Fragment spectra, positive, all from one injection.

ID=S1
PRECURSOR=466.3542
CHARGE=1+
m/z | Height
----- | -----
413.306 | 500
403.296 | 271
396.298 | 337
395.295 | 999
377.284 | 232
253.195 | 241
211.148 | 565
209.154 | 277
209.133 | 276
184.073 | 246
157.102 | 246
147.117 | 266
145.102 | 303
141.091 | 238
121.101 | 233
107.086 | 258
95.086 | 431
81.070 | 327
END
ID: Tentative composition C27H48NO5+. Likely class: Steroids and steroid derivatives. Eluted at 4.3 min.
Fragment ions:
m/z 413.306 C27H41O3+
m/z 395.295 C27H39O2+
m/z 377.284 C27H37O+
m/z 253.195 C19H25+
m/z 211.148 C16H19+
m/z 209.154 C13H21O2+
m/z 209.133 C16H17+
m/z 184.073 C9H12O4+•
m/z 157.102 C12H13+
m/z 147.117 C11H15+
m/z 145.102 C11H13+
m/z 141.091 C8H13O2+
m/z 107.086 C8H11+
m/z 95.086 C7H11+
m/z 81.070 C6H9+

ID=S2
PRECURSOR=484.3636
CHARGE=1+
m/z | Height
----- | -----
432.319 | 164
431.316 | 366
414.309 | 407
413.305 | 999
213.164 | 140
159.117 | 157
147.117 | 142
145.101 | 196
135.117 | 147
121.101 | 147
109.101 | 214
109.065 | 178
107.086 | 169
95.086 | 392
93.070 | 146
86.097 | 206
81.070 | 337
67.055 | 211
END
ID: Tentative composition C27H50NO6+. Eluted at 4.3 min.
Fragment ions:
m/z 431.316 C27H43O4+
m/z 413.305 C27H41O3+
m/z 213.164 C16H21+
m/z 159.117 C12H15+
m/z 147.117 C11H15+
m/z 145.101 C11H13+
m/z 135.117 C10H15+
m/z 109.101 C8H13+
m/z 109.065 C7H9O+
m/z 107.086 C8H11+
m/z 95.086 C7H11+
m/z 93.070 C7H9+
m/z 81.070 C6H9+
m/z 67.055 C5H7+

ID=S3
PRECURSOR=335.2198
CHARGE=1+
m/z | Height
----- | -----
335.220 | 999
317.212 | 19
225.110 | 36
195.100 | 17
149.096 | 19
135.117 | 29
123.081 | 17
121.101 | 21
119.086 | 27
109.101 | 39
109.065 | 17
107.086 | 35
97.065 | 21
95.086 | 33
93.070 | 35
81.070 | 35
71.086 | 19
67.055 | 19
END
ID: Tentative composition C18H32NaO4+. A better scan would help confirm this. Eluted at 4.5 min.
Fragment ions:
m/z 335.220 C18H32NaO4+ (precursor)
m/z 225.110 C10H18NaO4+
m/z 195.100 C9H16NaO3+
m/z 149.096 C10H13O+
m/z 135.117 C10H15+
m/z 123.081 C8H11O+
m/z 119.086 C9H11+
m/z 109.101 C8H13+
m/z 109.065 C7H9O+
m/z 107.086 C8H11+
m/z 97.065 C6H9O+
m/z 95.086 C7H11+
m/z 93.070 C7H9+
m/z 81.070 C6H9+
m/z 71.086 C5H11+
m/z 67.055 C5H7+

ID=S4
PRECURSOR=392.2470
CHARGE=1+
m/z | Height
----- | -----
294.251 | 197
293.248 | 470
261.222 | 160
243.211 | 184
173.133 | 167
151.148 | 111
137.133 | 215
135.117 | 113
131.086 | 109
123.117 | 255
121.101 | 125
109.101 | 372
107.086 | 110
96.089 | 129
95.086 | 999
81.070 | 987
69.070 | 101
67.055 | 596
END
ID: C19H38NO5S+; most likely C19H34O5S as [M+NH4]+. No structure assigned. Eluted at 4.6 min.
Fragment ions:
m/z 293.248 C19H33O2+
m/z 261.222 C18H29O+
m/z 243.211 C18H27+
m/z 173.133 C13H17+
m/z 151.148 C11H19+
m/z 137.133 C10H17+
m/z 135.117 C10H15+
m/z 131.086 C10H11+
m/z 123.117 C9H15+
m/z 109.101 C8H13+
m/z 107.086 C8H11+
m/z 95.086 C7H11+
m/z 81.070 C6H9+
m/z 69.070 C5H9+
m/z 67.055 C5H7+

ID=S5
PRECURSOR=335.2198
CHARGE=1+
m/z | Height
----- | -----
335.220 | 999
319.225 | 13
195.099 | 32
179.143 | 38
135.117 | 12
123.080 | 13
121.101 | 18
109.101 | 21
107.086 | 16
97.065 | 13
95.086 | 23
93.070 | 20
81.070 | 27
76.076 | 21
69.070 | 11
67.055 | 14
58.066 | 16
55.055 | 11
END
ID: Tentative composition C18H32NaO4+. A better scan would help confirm this. Eluted at 4.7 min.
Fragment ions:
m/z 335.220 C18H32NaO4+ (precursor)
m/z 195.099 C9H16NaO3+
m/z 179.143 C12H19O+
m/z 135.117 C10H15+
m/z 123.080 C8H11O+
m/z 109.101 C8H13+
m/z 107.086 C8H11+
m/z 97.065 C6H9O+
m/z 95.086 C7H11+
m/z 93.070 C7H9+
m/z 81.070 C6H9+
m/z 69.070 C5H9+
m/z 67.055 C5H7+
m/z 55.055 C4H7+

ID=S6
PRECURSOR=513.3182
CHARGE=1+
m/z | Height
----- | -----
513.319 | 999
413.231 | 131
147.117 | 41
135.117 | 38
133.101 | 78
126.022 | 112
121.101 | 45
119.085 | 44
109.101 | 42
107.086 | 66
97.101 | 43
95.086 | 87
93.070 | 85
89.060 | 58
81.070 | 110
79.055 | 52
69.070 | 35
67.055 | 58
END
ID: By mass alone: 147.117 C11H15+, 135.117 C10H15+, 133.101 C10H13+, 119.085 C9H11+, 109.101 C8H13+, 107.086 C8H11+, 97.101 C7H13+, 95.086 C7H11+, 93.070 C7H9+, 89.060 C4H9O2+, 81.070 C6H9+, 79.055 C6H7+, 69.070 C5H9+, 67.055 C5H7+. Possible markers: 89.060 (polyethylene glycol unit). Eluted at 4.9 min.

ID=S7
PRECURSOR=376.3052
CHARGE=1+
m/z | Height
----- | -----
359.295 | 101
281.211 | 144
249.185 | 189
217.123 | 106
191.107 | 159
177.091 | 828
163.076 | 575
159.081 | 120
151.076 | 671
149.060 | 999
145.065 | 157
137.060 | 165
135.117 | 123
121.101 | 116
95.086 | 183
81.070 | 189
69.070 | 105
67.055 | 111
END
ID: Formula candidates: C20H42NO5+ (score 0.31, explains 88%). By mass alone: 151.076 C9H11O2+, 137.060 C8H9O2+, 135.117 C10H15+, 95.086 C7H11+, 81.070 C6H9+, 69.070 C5H9+, 67.055 C5H7+. Eluted at 5.1 min.

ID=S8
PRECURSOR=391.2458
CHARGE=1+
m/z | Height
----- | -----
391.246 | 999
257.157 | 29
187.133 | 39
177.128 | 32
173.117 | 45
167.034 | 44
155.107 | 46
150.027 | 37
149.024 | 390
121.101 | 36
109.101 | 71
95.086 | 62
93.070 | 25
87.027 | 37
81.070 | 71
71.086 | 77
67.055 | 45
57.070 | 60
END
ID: C21H36NaO5+; most likely C21H36O5 as [M+Na]+. No structure assigned. A better scan would help confirm this. Eluted at 5.1 min.
Fragment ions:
m/z 391.246 C21H36NaO5+ (precursor)
m/z 187.133 C10H19O3+
m/z 177.128 C12H17O+
m/z 173.117 C9H17O3+
m/z 167.034 C8H7O4+
m/z 155.107 C9H15O2+
m/z 149.024 C8H5O3+
m/z 109.101 C8H13+
m/z 95.086 C7H11+
m/z 93.070 C7H9+
m/z 81.070 C6H9+
m/z 71.086 C5H11+
m/z 67.055 C5H7+
m/z 57.070 C4H9+

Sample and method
Species: Mus musculus
Mass spectrometer: Q Exactive
This injection: material: feces; method: C18 positive mode DDA Q Exactive
Data set: Maternal Infant Mouse Antibiotics
Keywords: antibiotics, milk
